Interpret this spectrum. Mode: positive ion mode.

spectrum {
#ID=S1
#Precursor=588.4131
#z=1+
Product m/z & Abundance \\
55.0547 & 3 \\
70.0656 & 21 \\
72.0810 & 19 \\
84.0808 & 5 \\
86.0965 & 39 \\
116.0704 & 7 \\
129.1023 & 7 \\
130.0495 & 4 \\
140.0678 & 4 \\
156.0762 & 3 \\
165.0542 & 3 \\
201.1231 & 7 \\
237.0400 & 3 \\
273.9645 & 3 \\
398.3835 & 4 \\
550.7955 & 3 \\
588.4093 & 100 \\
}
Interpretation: Likely formula C30H55N5O5 ([M+Na]+, ion C30H55N5NaO5+). Another ion of the same compound would help confirm this. Retention time: 2.6 min.
Peak formulas, by exact mass: 55.0547 C4H7+; 70.0656 C4H8N+; 72.0810 C4H10N+; 84.0808 C5H10N+; 86.0965 C5H12N+; 116.0704 C5H10NO2+; 129.1023 C6H13N2O+; 130.0495 C5H8NO3+; 140.0678 C5H11NNaO2+; 156.0762 C6H10N3O2+; 165.0542 C9H9O3+; 201.1231 C9H17N2O3+; 398.3835 C22H48N5O+ loss of C8H7NaO4; 588.4093 C30H55N5NaO5+ (precursor)

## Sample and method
Organism: Mus musculus
Mass spectrometer: Q Exactive
Run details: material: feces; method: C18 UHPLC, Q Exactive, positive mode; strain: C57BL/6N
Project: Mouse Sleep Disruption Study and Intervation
Keywords: Sleep Disruption
Repository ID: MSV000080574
